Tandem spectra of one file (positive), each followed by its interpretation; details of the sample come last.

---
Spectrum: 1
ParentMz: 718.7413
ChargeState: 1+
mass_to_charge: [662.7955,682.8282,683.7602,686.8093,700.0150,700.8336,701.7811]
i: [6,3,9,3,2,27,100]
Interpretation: Tentative composition C48H96NO2+. A better scan would help confirm this. Much of the strong signal is not assigned to this ion. Eluted at 70.1 min.

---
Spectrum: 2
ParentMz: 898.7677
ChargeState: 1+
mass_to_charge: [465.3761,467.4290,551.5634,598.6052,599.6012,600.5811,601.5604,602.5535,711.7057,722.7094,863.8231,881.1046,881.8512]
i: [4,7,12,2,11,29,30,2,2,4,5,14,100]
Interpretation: Tentative composition C57H102NO6+. The selected precursor is its M+2 isotope peak. Eluted at 70.2 min.

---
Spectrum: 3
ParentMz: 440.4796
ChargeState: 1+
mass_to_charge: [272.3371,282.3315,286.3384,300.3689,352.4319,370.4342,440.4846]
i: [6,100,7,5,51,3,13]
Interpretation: Ion formula C29H62NO+; adduct and structure open. A better scan would help confirm this. Much of the strong signal is not assigned to this ion. Eluted at 70.2 min.

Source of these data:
Sample origin: Homo sapiens
Mass spectrometer: LTQ Orbitrap Velos
Sample metadata: treatment: icMERS-CoV infection; time: 48 h; material: primary human microvascular endothelial cells; method: lipidomics, positive mode, HSS T3 column, LTQ Orbitrap Velos; extract: MPLEx chloroform phase (lipids)
Title: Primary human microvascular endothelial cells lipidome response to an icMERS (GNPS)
Tags: omics, lipidomics, MERS-CoV
